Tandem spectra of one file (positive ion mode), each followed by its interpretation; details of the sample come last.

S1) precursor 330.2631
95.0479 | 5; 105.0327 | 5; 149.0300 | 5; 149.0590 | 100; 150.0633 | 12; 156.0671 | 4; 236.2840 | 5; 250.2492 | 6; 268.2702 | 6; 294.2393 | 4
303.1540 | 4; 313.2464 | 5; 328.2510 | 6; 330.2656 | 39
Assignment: Tentative composition C18H36NO4+. Confidence 0.84. RT 3.1 min.
Peak assignments: m/z 330.2656 C18H36NO4+ (precursor); m/z 149.0590 C9H9O2+ loss of C9H27NO2; m/z 105.0327 C7H5O+

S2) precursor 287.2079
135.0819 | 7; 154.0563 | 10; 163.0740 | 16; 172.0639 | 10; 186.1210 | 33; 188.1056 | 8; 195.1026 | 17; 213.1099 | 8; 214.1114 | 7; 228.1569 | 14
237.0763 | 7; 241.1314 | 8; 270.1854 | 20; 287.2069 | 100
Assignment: No annotation. RT 2.3 min.

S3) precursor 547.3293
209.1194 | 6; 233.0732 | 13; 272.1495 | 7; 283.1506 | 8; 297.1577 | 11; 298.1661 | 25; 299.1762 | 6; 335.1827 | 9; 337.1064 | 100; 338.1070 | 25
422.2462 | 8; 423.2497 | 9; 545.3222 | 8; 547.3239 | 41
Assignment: Tentative composition C32H43N4O4+. This scan alone may not settle the call. RT 3.7 min.

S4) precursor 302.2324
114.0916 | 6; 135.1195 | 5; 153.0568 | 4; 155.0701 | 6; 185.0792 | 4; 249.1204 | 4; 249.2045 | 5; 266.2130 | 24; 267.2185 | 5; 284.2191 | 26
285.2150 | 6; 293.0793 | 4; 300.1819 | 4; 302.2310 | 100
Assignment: Tentative composition C16H32NO4+. RT 2.1 min.

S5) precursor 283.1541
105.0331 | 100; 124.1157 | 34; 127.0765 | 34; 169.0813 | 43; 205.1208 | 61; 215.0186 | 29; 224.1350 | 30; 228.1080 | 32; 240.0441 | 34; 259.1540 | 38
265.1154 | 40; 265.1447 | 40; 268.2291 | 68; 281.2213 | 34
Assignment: Unassigned. RT 3.2 min.

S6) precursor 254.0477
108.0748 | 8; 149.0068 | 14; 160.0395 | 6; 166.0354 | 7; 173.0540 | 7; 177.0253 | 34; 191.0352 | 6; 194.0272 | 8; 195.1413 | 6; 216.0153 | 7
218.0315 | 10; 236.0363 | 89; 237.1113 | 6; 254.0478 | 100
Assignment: Tentative composition C11H12NO4S+. Confidence 0.66. RT 2.4 min.
Peak assignments: m/z 254.0478 C11H12NO4S+ (precursor); m/z 236.0363 C11H10NO3S+ loss of H2O; m/z 194.0272 C9H8NO2S+ loss of C2H4O2; m/z 160.0395 C9H6NO2+ loss of C2H6O2S

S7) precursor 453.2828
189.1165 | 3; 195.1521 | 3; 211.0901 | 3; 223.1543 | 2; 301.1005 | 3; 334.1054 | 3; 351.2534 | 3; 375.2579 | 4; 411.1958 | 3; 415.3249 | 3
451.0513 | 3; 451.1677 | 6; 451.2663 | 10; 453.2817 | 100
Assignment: Not annotated. RT 4.2 min.

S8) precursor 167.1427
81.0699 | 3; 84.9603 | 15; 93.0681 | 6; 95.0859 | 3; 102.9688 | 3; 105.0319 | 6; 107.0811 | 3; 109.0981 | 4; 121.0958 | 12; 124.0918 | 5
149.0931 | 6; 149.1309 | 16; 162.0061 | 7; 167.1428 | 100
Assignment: Composition C11H19O+; not identified further. RT 4.0 min.

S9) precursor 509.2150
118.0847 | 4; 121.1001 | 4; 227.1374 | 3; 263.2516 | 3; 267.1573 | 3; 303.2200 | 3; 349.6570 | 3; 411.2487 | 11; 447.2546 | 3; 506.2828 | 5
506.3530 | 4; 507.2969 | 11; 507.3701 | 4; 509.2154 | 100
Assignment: Not annotated. RT 5.1 min.

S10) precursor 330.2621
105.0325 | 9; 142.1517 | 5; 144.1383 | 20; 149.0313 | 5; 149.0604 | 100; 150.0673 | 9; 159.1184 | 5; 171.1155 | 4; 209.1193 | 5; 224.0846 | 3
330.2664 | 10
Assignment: Composition C18H36NO4+; not identified further. This scan alone may not settle the call. RT 3.7 min.

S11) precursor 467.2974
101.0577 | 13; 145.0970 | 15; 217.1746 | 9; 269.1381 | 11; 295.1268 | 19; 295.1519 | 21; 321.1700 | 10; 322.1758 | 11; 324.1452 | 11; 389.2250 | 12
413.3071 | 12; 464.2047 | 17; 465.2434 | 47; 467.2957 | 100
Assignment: Low-mass fragments fit 145.0970 C6H13N2O2+. RT 4.7 min.

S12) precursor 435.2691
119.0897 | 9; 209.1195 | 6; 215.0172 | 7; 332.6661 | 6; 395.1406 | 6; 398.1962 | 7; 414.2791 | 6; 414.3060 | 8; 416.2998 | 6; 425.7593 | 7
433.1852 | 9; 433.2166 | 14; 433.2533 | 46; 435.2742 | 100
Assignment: Not annotated. RT 5.0 min.

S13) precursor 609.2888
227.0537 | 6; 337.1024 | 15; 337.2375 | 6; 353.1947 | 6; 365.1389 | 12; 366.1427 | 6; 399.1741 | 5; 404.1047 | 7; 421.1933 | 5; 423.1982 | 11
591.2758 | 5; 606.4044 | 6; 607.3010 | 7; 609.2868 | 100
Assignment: Tentatively zetomipzomib, COc1ccc(C(O)C(NC(=O)C(C)NC(=O)CN2CCOCC2)C(=O)NC(CC2=CCCC2)C(=O)C2(C)CO2)cc1 or a related isomer (C30H42N4O8, [M+Na]+). Confidence 0.50. RT 4.8 min.
Peak assignments: m/z 609.2868 C30H42N4NaO8+ (precursor); m/z 591.2758 C30H40N4NaO7+ loss of H2O; m/z 421.1933 C19H30N2NaO7+ loss of C11H12N2O; m/z 404.1047 C16H19N3NaO8+; m/z 365.1389 C22H21O5+
Ranked candidates for C30H42N4O8 [M+Na]+: zetomipzomib, COc1ccc(C(O)C(NC(=O)C(C)NC(=O)CN2CCOCC2)C(=O)NC(CC2=CCCC2)C(=O)C2(C)CO2)cc1: 0.50; something else: 0.50

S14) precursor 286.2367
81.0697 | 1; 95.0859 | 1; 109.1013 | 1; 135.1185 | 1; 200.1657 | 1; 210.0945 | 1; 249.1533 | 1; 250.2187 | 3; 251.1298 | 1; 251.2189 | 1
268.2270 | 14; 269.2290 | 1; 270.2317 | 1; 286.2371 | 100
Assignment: Tentative formulas, best first: C16H32NO3+ 0.91. The first would be C16H31NO3 as [M+H]+. Assuming C16H32NO3+: fragments: 268.2270 C16H30NO2+, 109.1013 C8H13+, 95.0859 C7H11+, 81.0697 C6H9+. RT 3.0 min.

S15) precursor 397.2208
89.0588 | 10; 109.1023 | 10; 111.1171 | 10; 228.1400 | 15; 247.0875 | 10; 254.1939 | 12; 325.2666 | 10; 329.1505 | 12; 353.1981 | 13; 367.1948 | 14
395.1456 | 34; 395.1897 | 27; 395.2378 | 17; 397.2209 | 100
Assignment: Low-mass fragments fit 111.1171 C8H15+, 89.0588 C4H9O2+. RT 5.2 min.

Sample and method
Source: Homo sapiens
Instrument: maXis
Study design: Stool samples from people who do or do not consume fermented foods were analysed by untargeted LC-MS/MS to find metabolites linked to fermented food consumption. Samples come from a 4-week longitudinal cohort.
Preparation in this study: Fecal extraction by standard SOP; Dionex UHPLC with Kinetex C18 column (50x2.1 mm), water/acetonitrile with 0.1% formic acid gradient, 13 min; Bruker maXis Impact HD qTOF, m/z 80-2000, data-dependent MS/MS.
This injection: material: feces
Study: Danone fermentation study
MassIVE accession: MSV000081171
